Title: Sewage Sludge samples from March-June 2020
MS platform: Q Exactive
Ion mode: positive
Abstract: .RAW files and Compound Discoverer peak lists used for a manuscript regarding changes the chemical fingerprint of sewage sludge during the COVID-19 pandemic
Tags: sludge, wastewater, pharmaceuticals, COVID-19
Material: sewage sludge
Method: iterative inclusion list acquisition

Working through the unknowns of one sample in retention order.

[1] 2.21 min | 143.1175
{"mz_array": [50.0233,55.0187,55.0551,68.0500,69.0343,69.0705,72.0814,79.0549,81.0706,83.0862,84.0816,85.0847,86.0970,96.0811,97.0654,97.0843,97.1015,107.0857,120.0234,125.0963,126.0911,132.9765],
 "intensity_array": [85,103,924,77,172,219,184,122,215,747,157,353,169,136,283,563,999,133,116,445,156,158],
 "assignment": ["","C3H3O+ (loss of C4H12N2)","C4H7+ (loss of C3H8N2O)","C4H6N+ (loss of C3H9NO)","C4H5O+ (loss of C3H10N2)","C5H9+ (loss of C2H6N2O)","C4H10N+ (loss of C3H5NO)","C6H7+ (loss of CH8N2O)","C6H9+ (loss of CH6N2O)","C6H11+ (loss of CH4N2O)","C5H10N+ (loss of C2H5NO)","","C5H12N+ (loss of C2H3NO)","C6H10N+ (loss of CH5NO)","C6H9O+ (loss of CH6N2)","","","","","","C7H12NO+ (loss of NH3)",""]}
Annotation: Ion formula C7H15N2O+; adduct and structure open. (p = 0.92)

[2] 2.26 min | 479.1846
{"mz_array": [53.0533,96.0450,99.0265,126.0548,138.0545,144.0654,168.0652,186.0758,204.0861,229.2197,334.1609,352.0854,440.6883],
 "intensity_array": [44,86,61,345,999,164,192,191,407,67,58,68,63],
 "assignment": ["","C5H6NO+","","C6H8NO2+","C7H8NO2+","C6H10NO3+","C8H10NO3+","C8H12NO4+","C8H14NO5+","","","",""]}
Annotation: [M+H-H2O]+ of C19H32N2O13; probably (NAG)(NAM)-None, CC(=O)NC1C(OC2C(CO)OC(O)C(NC(C)=O)C2OC(C)C(=O)O)OC(CO)C(O)C1O or a near isomer. (p = 0.80).
Chance of each structure: (NAG)(NAM)-None, CC(=O)NC1C(OC2C(CO)OC(O)C(NC(C)=O)C2OC(C)C(=O)O)OC(CO)C(O)C1O as [M+H-H2O]+, p=0.47 | (NAG)(anNAM)-None, CC(=O)NC1C(OC2C3COC(O3)C(NC(C)=O)C2OC(C)C(=O)O)OC(CO)C(O)C1O as [M+H]+, p=0.07 | beta-MurNAc-(1->4)-GlcpNAc, CC(=O)NC1C(O)OC(CO)C(OC2OC(CO)C(O)C(OC(C)C(=O)O)C2NC(C)=O)C1O as [M+H-H2O]+, p=0.07 | CC(=O)NC1C(OC(=O)C(C)OC2C(O)C(CO)OC(O)C2NC(C)=O)OC(CO)C(O)C1O as [M+H-H2O]+, p=0.03 | not listed, p=0.36

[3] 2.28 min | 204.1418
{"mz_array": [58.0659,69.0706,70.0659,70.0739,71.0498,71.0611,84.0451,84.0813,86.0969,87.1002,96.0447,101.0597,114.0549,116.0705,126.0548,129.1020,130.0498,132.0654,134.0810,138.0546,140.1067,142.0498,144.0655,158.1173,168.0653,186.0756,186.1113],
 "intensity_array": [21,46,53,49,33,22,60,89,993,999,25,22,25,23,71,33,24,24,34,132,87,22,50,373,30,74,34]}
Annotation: C10H22NOS+; most likely C10H21NOS as [M+H]+. No structure assigned. Some main peaks are unassigned, so the spectrum may be mixed.

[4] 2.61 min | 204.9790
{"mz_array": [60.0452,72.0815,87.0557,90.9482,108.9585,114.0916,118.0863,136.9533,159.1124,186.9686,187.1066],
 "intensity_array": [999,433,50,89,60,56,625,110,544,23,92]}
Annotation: No annotation.

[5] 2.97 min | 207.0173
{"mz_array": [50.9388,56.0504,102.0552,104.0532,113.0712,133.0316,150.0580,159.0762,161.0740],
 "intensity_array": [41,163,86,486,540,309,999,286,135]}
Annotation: Fragments with one fitting formula: 102.0552 C4H8NO2+.

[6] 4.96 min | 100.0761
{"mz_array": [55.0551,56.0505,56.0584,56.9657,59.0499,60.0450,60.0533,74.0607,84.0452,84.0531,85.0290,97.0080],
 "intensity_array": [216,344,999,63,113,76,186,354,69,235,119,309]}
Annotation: Losses from the precursor: CH3NO to 55.0551.

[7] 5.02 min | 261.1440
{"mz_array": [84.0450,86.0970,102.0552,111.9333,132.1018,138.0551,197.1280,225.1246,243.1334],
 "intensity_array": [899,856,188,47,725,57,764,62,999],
 "assignment": ["C4H6NO+ (loss of C7H15NO4)","C5H12N+ (loss of C6H9NO5)","C4H8NO2+ (loss of C7H13NO3)","","C6H14NO2+ (loss of C5H7NO3)","C7H8NO2+ (loss of C4H13NO3)","C10H17N2O2+ (loss of CH2O2 + H2O)","C11H17N2O3+ (loss of 2 H2O)",""]}
Annotation: C11H21N2O5+; most likely C11H20N2O5 as [M+H]+. No structure assigned. Class: Carboxylic acids and derivatives. (p = 0.97).
Chance of each structure for C11H20N2O5 [M+H]+: glutamylisoleucine, CCC(C)C(NC(=O)C(N)CCC(=O)O)C(=O)O, p=0.43 | Glu-Leu, CC(C)CC(NC(=O)C(N)CCC(=O)O)C(=O)O, p=0.03 | gamma-Glu-Ile, CCC(C)C(NC(=O)CCC(N)C(=O)O)C(=O)O, p=0.03 | not listed, p=0.51

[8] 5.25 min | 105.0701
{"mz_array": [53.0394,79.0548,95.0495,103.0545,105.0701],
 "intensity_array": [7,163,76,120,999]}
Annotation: Ion formula C8H9+; adduct and structure open.

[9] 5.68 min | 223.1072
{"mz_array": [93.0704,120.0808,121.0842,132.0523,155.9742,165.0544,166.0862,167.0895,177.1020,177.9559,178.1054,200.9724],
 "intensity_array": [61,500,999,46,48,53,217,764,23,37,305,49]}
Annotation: Ion formula C11H15N2O3+; adduct and structure open. Some main peaks are unassigned, so the spectrum may be mixed.

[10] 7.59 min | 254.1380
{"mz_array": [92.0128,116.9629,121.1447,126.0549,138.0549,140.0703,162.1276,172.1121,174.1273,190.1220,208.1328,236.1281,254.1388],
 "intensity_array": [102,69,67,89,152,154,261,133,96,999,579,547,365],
 "assignment": ["","","","C6H8NO2+ (loss of C7H12O2)","C7H8NO2+ (loss of C6H12O2)","C7H10NO2+ (loss of C6H10O2)","C11H16N+ (loss of C2H4O4)","C12H14N+ (loss of CH6O4)","C12H16N+ (loss of CH4O4)","","C12H18NO2+ (loss of CH2O2)","C13H18NO3+ (loss of H2O)","C13H20NO4+ precursor"]}
Annotation: C13H20NO4+; most likely C13H19NO4 as [M+H]+. No structure assigned. (p = 0.91)

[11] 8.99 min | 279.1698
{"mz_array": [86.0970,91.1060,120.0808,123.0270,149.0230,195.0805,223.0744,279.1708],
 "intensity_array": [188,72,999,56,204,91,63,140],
 "assignment": ["C5H12N+ (loss of C10H11NO3)","","C8H10N+ (loss of C7H13NO3)","","C8H5O3+ (loss of C7H18N2)","","","C15H23N2O3+ precursor"]}
Annotation: Tentatively H-Ile-Phe, CCC(C)C(N)C(=O)NC(Cc1ccccc1)C(=O)O or a related isomer (C15H22N2O3, [M+H]+). Class: Carboxylic acids and derivatives. (p = 0.62).
Chance of each structure for C15H22N2O3 [M+H]+: H-Leu-Phe-OH, CC(C)CC(N)C(=O)NC(Cc1ccccc1)C(=O)O, p=0.12 | H-Phe-Leu-OH, CC(C)CC(NC(=O)C(N)Cc1ccccc1)C(=O)O, p=0.06 | H-Ile-Phe, CCC(C)C(N)C(=O)NC(Cc1ccccc1)C(=O)O, p=0.05 | Phenylalanylisoleucine, CCC(C)C(NC(=O)C(N)Cc1ccccc1)C(=O)O, p=0.03 | not listed, p=0.74

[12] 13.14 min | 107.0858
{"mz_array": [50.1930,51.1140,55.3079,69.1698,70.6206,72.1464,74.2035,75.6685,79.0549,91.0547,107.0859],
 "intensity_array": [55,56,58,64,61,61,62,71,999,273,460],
 "assignment": ["","","","","","","","","C6H7+ (loss of C2H4)","C7H7+ (loss of CH4)","C8H11+ precursor"]}
Annotation: Ion formula C8H11+; adduct and structure open. (p = 1.00)

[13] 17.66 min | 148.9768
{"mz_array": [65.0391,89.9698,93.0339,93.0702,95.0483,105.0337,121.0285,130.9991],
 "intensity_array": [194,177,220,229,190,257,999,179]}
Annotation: No confident match or formula.

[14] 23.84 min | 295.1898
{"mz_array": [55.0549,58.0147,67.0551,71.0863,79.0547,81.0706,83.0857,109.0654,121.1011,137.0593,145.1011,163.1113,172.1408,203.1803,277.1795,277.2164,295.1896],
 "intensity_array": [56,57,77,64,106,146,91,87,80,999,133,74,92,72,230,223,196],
 "assignment": ["C4H7+","","C5H7+","C5H11+","C6H7+","C6H9+","C6H11+","C7H9O+ (loss of C10H18O3)","C9H13+ (loss of C8H14O4)","C8H9O2+ (loss of C9H18O2)","C11H13+ (loss of C6H14O4)","C11H15O+ (loss of C6H12O3)","","C15H23+ (loss of C2H4O4)","C17H25O3+ (loss of H2O)","","C17H27O4+ precursor"]}
Annotation: C17H27O4+; most likely C17H26O4 as [M+H]+. No structure assigned. (p = 0.88).
Chance of each structure for C17H26O4 [M+H]+: Nordihydrocapsiate, COc1cc(COC(=O)CCCCCC(C)C)ccc1O, p=0.30 | (4-hydroxy-3-methoxyphenyl)methyl nonanoate, CCCCCCCCC(=O)OCc1ccc(O)c(OC)c1, p=0.15 | 6-Gingerol, CCCCCC(O)CC(=O)CCc1ccc(O)c(OC)c1, p=0.04 | CC=CC1OC(=O)C=CC1OC(=O)C(C)CCCCCC, p=0.03 | not listed, p=0.48

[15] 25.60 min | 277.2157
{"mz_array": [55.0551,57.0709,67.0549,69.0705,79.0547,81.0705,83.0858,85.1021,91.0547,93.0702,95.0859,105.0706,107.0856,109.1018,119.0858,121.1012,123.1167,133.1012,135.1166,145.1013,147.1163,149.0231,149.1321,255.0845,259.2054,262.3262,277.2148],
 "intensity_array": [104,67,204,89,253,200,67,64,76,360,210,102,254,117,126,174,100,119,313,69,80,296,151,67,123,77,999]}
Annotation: Losses from the precursor: H2O to 259.2054. Fragments with one fitting formula: 145.1013 C11H13+, 133.1012 C10H13+, 123.1167 C9H15+, 121.1012 C9H13+, 119.0858 C9H11+, 109.1018 C8H13+, 107.0856 C8H11+, 95.0859 C7H11+, 93.0702 C7H9+, 91.0547 C7H7+, 83.0858 C6H11+, 81.0705 C6H9+, 79.0547 C6H7+. Commonly read as 91.0547 (benzyl or tropylium), though other structures fit.

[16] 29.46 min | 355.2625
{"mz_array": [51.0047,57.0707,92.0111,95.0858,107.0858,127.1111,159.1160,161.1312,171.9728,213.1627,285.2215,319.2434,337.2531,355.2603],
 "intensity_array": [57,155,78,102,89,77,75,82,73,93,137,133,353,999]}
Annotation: Losses from the precursor: H2O to 337.2531, 2 H2O to 319.2434. Fragments with one fitting formula: 107.0858 C8H11+, 95.0858 C7H11+.

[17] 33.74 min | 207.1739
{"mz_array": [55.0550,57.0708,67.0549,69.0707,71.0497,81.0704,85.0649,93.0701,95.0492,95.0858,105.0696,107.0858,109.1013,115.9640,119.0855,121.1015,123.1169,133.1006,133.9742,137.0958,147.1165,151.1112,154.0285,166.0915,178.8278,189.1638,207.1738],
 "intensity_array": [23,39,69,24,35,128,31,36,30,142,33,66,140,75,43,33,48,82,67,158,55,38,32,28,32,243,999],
 "assignment": ["C4H7+ (loss of C10H16O)","C4H9+ (loss of C10H14O)","C5H7+ (loss of C9H16O)","C5H9+ (loss of C9H14O)","C4H7O+ (loss of C10H16)","C6H9+ (loss of C8H14O)","C5H9O+ (loss of C9H14)","C7H9+ (loss of C7H14O)","C6H7O+ (loss of C8H16)","C7H11+ (loss of C7H12O)","C8H9+ (loss of C6H14O)","C8H11+ (loss of C6H12O)","C8H13+ (loss of C6H10O)","","C9H11+ (loss of C5H12O)","C9H13+ (loss of C5H10O)","C9H15+ (loss of C5H8O)","C10H13+ (loss of C4H10O)","","C9H13O+ (loss of C5H10)","C11H15+ (loss of C3H8O)","C10H15O+ (loss of C4H8)","","","","C14H21+ (loss of H2O)","C14H23O+ precursor"]}
Annotation: C14H23O+; most likely C14H22O as [M+H]+. No structure assigned. (p = 0.71)

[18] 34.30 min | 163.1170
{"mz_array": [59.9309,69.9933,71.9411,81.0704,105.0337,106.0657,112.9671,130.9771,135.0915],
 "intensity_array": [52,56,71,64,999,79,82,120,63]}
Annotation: No confident match or formula.

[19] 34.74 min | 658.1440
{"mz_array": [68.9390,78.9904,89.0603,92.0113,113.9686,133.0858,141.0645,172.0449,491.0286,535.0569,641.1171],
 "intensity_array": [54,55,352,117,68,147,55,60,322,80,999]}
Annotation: Fragments with one fitting formula: 133.0858 C6H13O3+, 89.0603 C4H9O2+. Commonly read as 89.0603 (polyethylene glycol unit), though other structures fit.
